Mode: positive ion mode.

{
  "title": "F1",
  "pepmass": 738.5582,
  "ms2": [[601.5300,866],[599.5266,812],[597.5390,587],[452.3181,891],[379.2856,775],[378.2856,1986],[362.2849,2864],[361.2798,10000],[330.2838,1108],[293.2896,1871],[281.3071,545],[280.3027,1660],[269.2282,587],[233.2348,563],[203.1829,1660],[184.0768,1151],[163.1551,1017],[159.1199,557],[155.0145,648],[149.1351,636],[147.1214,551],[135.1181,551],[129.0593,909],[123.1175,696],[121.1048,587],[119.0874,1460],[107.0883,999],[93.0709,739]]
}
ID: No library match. Formula: undetermined. Small ions: 163.1551 C6H19N4O+, 123.1175 C9H15+. Retention 12.6 min.

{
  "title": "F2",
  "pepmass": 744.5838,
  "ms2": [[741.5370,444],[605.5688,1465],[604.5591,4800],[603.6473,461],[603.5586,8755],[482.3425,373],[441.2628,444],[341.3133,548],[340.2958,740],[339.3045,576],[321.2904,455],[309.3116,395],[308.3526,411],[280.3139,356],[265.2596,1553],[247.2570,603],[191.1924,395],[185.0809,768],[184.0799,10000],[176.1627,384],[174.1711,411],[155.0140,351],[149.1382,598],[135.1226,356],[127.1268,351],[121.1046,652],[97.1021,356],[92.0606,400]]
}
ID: Tentative composition C42H83NO7P+. This scan alone may not settle the call. Estimated probability 0.59. Retention 12.8 min.
Peak formulas, by exact mass: 340.2958 C24H38N+; 339.3045 C25H39+

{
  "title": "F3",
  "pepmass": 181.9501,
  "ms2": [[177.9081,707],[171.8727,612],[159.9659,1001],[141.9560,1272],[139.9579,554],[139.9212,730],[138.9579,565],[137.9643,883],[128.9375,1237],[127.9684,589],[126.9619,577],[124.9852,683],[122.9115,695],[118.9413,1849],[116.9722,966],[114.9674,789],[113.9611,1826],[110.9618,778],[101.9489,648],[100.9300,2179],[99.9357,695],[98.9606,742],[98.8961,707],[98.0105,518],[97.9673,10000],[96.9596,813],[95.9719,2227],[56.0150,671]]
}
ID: Reads as inorganic or metal-containing ion. Estimated probability 0.80. Retention 16.6 min.

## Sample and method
Species: Homo sapiens
MS platform: maXis
Preparation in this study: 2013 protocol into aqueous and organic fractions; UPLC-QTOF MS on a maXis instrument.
Method: organic extract, maXis
Material: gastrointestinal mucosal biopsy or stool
Study: Human dataset
Accession: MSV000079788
